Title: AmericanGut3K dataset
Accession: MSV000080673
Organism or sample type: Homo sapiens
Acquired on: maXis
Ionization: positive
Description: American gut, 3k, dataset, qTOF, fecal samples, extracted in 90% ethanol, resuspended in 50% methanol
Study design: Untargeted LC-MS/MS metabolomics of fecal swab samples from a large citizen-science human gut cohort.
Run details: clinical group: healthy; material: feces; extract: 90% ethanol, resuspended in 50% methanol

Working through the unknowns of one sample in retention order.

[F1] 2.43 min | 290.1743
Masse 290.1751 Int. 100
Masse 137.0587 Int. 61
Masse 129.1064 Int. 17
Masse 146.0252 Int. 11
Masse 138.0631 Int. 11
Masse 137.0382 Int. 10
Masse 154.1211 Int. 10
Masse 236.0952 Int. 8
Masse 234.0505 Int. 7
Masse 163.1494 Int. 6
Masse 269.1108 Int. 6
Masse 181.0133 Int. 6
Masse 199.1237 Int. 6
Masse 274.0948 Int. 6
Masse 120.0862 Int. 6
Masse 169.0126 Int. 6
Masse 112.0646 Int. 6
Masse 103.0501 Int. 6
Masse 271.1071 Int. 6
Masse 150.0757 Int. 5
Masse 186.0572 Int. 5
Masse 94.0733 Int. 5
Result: Ion formula probably C17H24NO3+.

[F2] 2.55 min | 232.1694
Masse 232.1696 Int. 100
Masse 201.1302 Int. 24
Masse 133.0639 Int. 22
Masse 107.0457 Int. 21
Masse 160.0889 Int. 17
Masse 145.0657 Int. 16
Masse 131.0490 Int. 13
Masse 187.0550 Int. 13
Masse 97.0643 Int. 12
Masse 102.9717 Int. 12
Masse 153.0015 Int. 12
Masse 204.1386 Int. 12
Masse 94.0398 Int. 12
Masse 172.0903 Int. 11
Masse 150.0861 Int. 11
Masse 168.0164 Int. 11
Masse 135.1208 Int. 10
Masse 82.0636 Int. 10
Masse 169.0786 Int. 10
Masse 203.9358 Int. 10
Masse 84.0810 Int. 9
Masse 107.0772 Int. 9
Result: C15H22NO+; most likely C15H21NO as [M+H]+. No structure assigned.

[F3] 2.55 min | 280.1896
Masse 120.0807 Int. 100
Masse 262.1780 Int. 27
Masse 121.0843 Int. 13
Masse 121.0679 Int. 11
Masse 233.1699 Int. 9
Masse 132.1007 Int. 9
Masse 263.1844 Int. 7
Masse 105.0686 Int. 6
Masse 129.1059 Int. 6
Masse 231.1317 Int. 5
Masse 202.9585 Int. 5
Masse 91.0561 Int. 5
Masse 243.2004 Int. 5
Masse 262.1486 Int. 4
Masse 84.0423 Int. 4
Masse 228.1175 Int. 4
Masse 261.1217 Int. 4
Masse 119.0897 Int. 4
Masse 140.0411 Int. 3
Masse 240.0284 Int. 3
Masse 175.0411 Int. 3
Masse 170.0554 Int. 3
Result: Mass differences fit H2O to 262.1780. Ranked ion formulas (unconfirmed): C16H26NO3+, score 0.90. If right, neutral C16H25NO3, [M+H]+. Assuming C16H26NO3+: fragments: 262.1780 C16H24NO2+, 132.1007 C6H14NO2+, 120.0807 C8H10N+, 105.0686 C8H9+. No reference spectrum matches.

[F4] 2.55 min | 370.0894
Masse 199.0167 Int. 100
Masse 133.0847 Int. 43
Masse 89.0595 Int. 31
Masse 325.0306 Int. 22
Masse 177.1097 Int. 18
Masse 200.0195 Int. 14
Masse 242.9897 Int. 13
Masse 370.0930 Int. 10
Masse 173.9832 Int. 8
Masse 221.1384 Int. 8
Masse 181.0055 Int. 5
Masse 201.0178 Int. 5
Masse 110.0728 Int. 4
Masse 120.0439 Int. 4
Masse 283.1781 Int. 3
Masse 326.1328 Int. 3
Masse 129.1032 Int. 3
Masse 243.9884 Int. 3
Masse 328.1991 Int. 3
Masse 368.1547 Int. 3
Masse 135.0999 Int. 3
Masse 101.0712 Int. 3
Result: Mass differences fit C2H7N to 325.0306. By mass alone: 89.0595 C4H9O2+. Possible markers: 89.0595 (polyethylene glycol unit). Formula: undetermined. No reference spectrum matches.

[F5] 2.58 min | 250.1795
Masse 250.1798 Int. 100 C15H24NO2+ (precursor)
Masse 232.1688 Int. 95 C15H22NO+ loss of H2O
Masse 201.1277 Int. 24 C14H17O+ loss of CH7NO
Masse 233.1734 Int. 21
Masse 133.0636 Int. 17 C9H9O+ loss of C6H15NO
Masse 159.0789 Int. 8
Masse 107.0478 Int. 6 C7H7O+ loss of C8H17NO
Masse 202.1324 Int. 4
Masse 150.0899 Int. 4 C9H12NO+ loss of C6H12O
Masse 145.0677 Int. 3
Masse 121.0637 Int. 3
Masse 135.0677 Int. 2
Masse 108.0523 Int. 2
Masse 81.0685 Int. 2
Masse 86.0988 Int. 2
Result: Likely N,O-Didesvenlafaxine, CNCC(c1ccc(O)cc1)C1(O)CCCCC1 (C15H23NO2, [M+H]+).
Possible structures for C15H23NO2 [M+H]+ (probability): N,O-Didesvenlafaxine, CNCC(c1ccc(O)cc1)C1(O)CCCCC1 0.80; CNCC1(C)CCCCC1(O)c1cccc(O)c1 0.04; something else 0.16

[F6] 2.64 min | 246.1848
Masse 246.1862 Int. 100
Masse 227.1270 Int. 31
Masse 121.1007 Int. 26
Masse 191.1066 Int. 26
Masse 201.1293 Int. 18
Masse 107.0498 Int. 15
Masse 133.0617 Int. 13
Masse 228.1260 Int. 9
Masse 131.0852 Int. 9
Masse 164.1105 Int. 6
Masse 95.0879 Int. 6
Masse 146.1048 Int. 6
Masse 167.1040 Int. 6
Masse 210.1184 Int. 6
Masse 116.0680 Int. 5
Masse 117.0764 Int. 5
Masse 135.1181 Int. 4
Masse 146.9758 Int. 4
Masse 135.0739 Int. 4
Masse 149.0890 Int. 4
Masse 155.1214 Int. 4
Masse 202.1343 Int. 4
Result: C16H24NO+; most likely C16H23NO as [M+H]+. No structure assigned.

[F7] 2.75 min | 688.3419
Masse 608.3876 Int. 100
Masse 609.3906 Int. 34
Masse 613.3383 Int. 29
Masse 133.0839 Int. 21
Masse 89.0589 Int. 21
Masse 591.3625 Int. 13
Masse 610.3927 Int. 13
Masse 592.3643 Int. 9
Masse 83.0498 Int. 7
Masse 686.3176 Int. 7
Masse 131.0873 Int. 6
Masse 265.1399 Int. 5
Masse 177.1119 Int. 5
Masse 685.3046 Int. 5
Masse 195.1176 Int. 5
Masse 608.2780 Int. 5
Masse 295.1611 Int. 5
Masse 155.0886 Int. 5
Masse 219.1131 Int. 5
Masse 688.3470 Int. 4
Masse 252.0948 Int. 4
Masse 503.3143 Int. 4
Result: By mass alone: 89.0589 C4H9O2+, 83.0498 C5H7O+. Possible markers: 89.0589 (polyethylene glycol unit). Formula: undetermined. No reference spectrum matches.

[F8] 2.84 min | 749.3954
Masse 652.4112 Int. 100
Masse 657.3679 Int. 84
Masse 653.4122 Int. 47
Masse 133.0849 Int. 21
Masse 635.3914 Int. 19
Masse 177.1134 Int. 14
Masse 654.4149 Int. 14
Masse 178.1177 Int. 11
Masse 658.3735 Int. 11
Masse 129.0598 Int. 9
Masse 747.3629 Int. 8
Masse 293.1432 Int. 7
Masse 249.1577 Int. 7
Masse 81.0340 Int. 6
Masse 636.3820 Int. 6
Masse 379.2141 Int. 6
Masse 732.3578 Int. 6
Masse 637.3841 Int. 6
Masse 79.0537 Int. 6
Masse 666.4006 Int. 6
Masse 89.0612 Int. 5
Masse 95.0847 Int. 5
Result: By mass alone: 95.0847 C7H11+, 81.0340 C5H5O+, 79.0537 C6H7+. Formula: undetermined. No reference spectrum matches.

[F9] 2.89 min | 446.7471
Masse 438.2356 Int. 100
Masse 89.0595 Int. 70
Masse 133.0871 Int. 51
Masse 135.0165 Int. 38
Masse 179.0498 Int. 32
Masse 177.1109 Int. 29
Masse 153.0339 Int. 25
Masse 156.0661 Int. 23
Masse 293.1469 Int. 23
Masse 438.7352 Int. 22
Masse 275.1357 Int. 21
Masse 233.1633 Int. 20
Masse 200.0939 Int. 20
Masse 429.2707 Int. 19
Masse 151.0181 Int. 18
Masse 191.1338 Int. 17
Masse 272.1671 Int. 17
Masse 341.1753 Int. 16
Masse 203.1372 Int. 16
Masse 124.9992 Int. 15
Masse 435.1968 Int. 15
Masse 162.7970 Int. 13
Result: By mass alone: 89.0595 C4H9O2+. Possible markers: 89.0595 (polyethylene glycol unit). Formula: undetermined. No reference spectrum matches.

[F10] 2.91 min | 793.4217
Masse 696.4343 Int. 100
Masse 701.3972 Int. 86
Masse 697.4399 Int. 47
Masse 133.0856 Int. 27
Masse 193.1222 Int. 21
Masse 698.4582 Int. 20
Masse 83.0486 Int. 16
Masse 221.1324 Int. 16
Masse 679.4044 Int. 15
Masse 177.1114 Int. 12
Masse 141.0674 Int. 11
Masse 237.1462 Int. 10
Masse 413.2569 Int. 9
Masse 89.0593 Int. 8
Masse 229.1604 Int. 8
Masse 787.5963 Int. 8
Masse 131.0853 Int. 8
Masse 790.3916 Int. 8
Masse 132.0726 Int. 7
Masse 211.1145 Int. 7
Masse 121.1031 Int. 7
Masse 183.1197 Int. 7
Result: By mass alone: 131.0853 C10H11+, 89.0593 C4H9O2+. Formula: undetermined. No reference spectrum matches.

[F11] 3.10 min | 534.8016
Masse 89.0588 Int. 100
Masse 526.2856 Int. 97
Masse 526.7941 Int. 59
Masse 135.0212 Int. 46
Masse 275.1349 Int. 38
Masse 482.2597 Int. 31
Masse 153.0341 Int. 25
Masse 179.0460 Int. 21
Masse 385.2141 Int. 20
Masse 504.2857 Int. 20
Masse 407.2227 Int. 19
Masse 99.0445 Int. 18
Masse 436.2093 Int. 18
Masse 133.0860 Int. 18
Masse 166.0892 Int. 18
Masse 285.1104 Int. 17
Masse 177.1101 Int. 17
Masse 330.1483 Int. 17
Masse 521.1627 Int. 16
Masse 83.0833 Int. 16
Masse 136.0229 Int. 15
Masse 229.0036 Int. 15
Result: By mass alone: 99.0445 C5H7O2+, 89.0588 C4H9O2+. Possible markers: 89.0588 (polyethylene glycol unit). Formula: undetermined. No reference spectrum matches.

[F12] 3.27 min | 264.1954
Masse 264.1938 Int. 100 C16H26NO2+ (precursor)
Masse 246.1842 Int. 95 C16H24NO+ loss of H2O
Masse 215.1416 Int. 39 C15H19O+ loss of CH7NO
Masse 121.0653 Int. 20 C8H9O+ loss of C8H17NO
Masse 247.1894 Int. 20
Masse 147.0803 Int. 19 C10H11O+ loss of C6H15NO
Masse 159.0790 Int. 11
Masse 164.1022 Int. 9
Masse 110.0710 Int. 8
Masse 155.0866 Int. 8
Masse 173.0972 Int. 8
Masse 79.0548 Int. 5 C6H7+ loss of C10H19NO2
Masse 224.1385 Int. 5
Masse 107.0842 Int. 5 C8H11+ loss of C8H15NO2
Masse 158.0804 Int. 5
Masse 187.1244 Int. 5
Masse 148.0829 Int. 5
Masse 86.0964 Int. 4 C5H12N+ loss of C11H14O2
Masse 183.0798 Int. 4
Masse 229.1207 Int. 4
Masse 81.0657 Int. 4
Masse 132.0826 Int. 4
Result: Ion formula probably C16H26NO2+. A better scan would help confirm this.
Possible structures for C16H25NO2 [M+H]+ (probability): Lycodoline, CC1CC2CC(=O)C3CCCN4CCCC2(O)C34C1 0.06; Fawcettimine, CC1CC2CC(=O)C3CCCN4CCCC23C4(O)C1 0.06; something else 0.88

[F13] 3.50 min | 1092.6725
Masse 1092.6749 Int. 100 C48H102NO25+ (precursor)
Masse 133.0848 Int. 51
Masse 89.0595 Int. 40 C4H9O2+
Masse 177.1149 Int. 35
Masse 149.0963 Int. 13 C10H13O+
Masse 167.1064 Int. 13 C10H15O2+
Masse 151.0735 Int. 12
Masse 175.1068 Int. 12
Masse 345.2072 Int. 11
Masse 291.1550 Int. 10
Masse 579.3549 Int. 9
Masse 227.1417 Int. 9 C16H19O+
Masse 87.0425 Int. 9
Masse 169.0867 Int. 8
Masse 237.1320 Int. 8 C10H21O6+
Masse 1075.6375 Int. 8 C48H99O25+ loss of NH3
Masse 305.1810 Int. 7
Masse 107.0842 Int. 7 C8H11+
Masse 289.1754 Int. 7
Masse 129.0669 Int. 7
Masse 145.1018 Int. 7
Masse 655.2969 Int. 7
Result: Ion formula probably C48H102NO25+.

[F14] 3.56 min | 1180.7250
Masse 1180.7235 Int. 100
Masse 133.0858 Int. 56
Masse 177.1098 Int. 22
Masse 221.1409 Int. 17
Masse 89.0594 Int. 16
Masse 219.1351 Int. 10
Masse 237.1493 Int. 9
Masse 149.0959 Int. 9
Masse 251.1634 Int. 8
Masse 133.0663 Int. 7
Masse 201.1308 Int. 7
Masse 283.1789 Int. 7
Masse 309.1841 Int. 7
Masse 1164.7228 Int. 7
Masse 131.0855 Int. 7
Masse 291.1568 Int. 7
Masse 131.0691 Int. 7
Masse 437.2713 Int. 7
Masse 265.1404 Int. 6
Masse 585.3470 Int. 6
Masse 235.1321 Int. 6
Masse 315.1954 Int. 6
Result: By mass alone: 131.0855 C10H11+, 89.0594 C4H9O2+. Possible markers: 89.0594 (polyethylene glycol unit). Formula: undetermined. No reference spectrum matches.

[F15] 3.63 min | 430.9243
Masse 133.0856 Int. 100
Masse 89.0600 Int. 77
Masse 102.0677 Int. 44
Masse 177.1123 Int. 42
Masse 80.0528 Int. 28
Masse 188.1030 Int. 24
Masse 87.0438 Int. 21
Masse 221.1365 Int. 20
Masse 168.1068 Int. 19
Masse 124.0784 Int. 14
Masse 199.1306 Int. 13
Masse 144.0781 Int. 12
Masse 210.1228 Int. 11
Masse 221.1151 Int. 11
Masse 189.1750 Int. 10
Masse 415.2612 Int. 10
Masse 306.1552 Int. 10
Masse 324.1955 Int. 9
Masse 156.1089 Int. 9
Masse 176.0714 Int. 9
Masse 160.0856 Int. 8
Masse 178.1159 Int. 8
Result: By mass alone: 89.0600 C4H9O2+, 87.0438 C4H7O2+. Possible markers: 89.0600 (polyethylene glycol unit). Formula: undetermined. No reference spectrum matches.
